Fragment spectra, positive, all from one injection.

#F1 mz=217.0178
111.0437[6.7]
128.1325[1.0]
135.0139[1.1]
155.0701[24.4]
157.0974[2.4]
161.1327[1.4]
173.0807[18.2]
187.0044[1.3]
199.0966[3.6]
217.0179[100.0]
Fragments with one fitting formula: 111.0437 C6H7O2+. Eluted at 1731 s.

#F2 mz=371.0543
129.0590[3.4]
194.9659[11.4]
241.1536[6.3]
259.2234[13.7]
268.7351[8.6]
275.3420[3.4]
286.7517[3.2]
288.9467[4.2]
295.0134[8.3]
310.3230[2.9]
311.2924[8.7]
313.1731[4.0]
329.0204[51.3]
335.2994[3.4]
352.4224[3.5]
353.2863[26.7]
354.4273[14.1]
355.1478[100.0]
Reads as metal adduct ion. A better scan would help confirm this. Estimated probability 0.60. Eluted at 1781 s.

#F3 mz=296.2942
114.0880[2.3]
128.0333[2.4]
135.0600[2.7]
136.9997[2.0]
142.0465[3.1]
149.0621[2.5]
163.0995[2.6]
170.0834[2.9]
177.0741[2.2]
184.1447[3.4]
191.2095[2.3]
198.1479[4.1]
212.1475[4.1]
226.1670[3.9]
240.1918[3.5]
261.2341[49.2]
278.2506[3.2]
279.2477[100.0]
Ion formula C19H38NO+; adduct and structure open. A better scan would help confirm this. Some main peaks are unassigned, so the spectrum may be mixed. Eluted at 1728 s.

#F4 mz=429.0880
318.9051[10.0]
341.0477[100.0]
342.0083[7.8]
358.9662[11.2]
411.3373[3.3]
Reads as siloxane background ion. A better scan would help confirm this. Estimated probability 0.93. Eluted at 1729 s.

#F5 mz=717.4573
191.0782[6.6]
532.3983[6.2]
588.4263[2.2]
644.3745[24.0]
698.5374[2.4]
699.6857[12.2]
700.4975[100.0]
Ion formula probably C42H61N4O6+. A better scan would help confirm this. Some main peaks are unassigned, so the spectrum may be mixed. Eluted at 1807 s.

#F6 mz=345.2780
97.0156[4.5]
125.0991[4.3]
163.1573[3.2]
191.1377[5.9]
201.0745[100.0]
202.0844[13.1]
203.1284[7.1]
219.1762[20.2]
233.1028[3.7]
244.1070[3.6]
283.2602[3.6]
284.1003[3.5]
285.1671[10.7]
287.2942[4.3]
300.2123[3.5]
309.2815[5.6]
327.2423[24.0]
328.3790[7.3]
Ion formula C23H37O2+; adduct and structure open. A better scan would help confirm this. Eluted at 1741 s.

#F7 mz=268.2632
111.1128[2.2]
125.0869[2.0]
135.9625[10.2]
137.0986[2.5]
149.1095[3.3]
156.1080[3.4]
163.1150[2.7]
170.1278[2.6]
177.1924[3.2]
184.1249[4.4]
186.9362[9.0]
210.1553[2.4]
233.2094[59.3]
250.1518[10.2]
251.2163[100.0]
Ion formula C17H34NO+; adduct and structure open. A better scan would help confirm this. Some main peaks are unassigned, so the spectrum may be mixed. Eluted at 1743 s.

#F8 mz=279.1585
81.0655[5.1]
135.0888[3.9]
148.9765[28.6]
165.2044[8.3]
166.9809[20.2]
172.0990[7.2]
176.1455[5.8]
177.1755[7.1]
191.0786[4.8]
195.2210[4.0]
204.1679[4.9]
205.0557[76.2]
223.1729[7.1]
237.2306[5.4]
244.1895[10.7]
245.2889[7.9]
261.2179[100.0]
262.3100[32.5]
Ion formula C16H23O4+; adduct and structure open. A better scan would help confirm this. Some main peaks are unassigned, so the spectrum may be mixed. Eluted at 1737 s.

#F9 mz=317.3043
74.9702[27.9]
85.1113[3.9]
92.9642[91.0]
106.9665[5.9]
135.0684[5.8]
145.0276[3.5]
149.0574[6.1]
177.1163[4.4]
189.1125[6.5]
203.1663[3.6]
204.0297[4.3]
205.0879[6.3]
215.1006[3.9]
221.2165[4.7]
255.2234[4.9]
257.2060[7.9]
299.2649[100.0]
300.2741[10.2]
Ion formula probably C19H41O3+. A better scan would help confirm this. Some main peaks are unassigned, so the spectrum may be mixed. Eluted at 1714 s.

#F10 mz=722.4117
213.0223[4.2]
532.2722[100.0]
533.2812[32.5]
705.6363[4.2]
Ion formula probably C42H57N3NaO6+. A better scan would help confirm this. Eluted at 1808 s.

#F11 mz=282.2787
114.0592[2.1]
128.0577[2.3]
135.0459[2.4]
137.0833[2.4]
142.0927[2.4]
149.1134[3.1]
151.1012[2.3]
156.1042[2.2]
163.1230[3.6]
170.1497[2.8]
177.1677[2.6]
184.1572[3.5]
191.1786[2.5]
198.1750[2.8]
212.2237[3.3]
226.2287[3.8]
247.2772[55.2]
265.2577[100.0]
Ion formula probably C18H36NO+. Some main peaks are unassigned, so the spectrum may be mixed. Eluted at 1745 s.

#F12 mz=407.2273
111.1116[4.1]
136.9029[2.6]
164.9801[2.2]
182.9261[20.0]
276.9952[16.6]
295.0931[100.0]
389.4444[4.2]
Ion formula C20H39O4S2+; adduct and structure open. A better scan would help confirm this. Some main peaks are unassigned, so the spectrum may be mixed. Eluted at 1798 s.

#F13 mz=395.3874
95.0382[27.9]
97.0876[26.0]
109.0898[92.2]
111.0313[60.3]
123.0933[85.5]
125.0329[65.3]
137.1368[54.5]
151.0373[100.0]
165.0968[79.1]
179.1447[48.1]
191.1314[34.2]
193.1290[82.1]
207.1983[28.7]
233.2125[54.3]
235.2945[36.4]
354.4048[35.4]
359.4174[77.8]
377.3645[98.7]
Ion formula C26H51O2+; adduct and structure open. A better scan would help confirm this. Some main peaks are unassigned, so the spectrum may be mixed. Eluted at 1776 s.

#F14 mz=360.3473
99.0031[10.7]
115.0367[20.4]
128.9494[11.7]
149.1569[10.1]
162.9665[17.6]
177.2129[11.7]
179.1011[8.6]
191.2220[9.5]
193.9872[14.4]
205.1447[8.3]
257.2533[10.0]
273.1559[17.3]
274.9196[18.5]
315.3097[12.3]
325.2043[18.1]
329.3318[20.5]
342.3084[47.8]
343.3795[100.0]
Ion formula probably C21H46NO3+. A better scan would help confirm this. Eluted at 1773 s.

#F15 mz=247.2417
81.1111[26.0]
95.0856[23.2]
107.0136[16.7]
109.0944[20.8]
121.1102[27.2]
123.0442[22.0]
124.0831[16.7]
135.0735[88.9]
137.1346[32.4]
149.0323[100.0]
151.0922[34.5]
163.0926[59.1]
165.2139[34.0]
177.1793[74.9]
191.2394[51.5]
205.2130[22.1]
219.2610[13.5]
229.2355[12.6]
Ion formula C18H31+; adduct and structure open. A better scan would help confirm this. Some main peaks are unassigned, so the spectrum may be mixed. Eluted at 1733 s.

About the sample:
Organism: Homo sapiens
Mass spectrometer: LTQ Orbitrap Velos
Sample metadata: material: Calu-3 2B4 cells; time: 3 hours; treatment: MERS-CoV delta16 mutant infection; method: lipidomics, positive mode
Project: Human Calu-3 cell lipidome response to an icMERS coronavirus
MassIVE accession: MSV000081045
